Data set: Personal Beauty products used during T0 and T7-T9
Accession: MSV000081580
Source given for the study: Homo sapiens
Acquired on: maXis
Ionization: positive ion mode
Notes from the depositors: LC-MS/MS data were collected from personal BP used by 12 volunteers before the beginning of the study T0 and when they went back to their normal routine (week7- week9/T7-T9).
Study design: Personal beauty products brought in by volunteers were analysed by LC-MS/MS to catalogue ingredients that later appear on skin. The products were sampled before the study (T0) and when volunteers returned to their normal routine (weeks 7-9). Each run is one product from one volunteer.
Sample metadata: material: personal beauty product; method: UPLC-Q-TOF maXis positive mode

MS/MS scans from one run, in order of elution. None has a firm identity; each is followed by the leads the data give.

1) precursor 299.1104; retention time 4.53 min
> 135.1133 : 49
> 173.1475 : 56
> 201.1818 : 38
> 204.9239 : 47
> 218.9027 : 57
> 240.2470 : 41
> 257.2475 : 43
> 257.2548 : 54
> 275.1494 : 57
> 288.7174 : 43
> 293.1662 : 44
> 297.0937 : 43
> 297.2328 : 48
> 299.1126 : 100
Ion formula probably C12H20NaO7+. Another ion of the same compound would help confirm this. Much of the strong signal is not assigned to this ion.

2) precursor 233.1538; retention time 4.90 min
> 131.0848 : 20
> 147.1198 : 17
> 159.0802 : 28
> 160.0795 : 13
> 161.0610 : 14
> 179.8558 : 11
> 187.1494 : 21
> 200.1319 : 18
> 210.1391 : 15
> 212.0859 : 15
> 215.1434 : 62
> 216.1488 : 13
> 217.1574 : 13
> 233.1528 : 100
The ion is C15H21O2+.

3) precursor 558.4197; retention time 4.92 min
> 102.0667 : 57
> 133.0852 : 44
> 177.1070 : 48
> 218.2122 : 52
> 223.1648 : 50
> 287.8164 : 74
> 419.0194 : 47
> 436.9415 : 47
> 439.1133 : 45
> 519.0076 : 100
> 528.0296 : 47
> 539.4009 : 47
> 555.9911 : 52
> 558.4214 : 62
The ion is C27H60NO10+. A better scan would help confirm this. Much of the strong signal is not assigned to this ion.

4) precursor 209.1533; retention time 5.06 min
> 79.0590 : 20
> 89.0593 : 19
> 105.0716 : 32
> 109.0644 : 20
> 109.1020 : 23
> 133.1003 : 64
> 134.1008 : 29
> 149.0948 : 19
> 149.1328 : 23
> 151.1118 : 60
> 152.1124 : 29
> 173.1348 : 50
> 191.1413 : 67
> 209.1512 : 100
Precursor loses H2O to 191.1413, C2H4O2 to 149.1328. Tentative formulas, best first: C13H21O2+, score 0.89. Under C13H21O2+: main product ions: 191.1413 C13H19O+, 151.1118 C10H15O+, 149.1328 C11H17+, 149.0948 C10H13O+, 133.1003 C10H13+, 109.1020 C8H13+, 109.0644 C7H9O+.

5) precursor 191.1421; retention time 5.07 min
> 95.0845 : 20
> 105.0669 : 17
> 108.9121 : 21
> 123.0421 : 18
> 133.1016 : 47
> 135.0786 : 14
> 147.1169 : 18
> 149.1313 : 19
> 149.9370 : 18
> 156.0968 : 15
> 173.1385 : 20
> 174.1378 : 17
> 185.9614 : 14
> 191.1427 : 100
Ion formula probably C13H19O+. Another ion of the same compound would help confirm this.

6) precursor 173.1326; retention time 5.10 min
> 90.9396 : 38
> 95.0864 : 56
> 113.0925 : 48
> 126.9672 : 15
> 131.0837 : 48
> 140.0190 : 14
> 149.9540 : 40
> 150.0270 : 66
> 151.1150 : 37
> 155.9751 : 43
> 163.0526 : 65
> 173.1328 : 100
Ion formula probably C13H17+. May be an in-source fragment. Much of the strong signal is not assigned to this ion.

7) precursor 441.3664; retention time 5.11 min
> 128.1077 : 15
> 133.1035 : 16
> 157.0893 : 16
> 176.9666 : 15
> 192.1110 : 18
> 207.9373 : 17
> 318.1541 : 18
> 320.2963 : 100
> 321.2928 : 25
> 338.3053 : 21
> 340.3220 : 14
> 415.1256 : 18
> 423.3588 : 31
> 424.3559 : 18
Tentative formulas, best first: C25H49N2O4+, score 0.37.

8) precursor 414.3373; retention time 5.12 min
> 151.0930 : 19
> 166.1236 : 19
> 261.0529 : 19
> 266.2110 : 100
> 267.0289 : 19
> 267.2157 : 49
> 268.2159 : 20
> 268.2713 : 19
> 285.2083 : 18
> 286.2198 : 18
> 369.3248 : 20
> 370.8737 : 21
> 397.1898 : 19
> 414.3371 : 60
Ion formula probably C27H44NO2+. Much of the strong signal is not assigned to this ion.
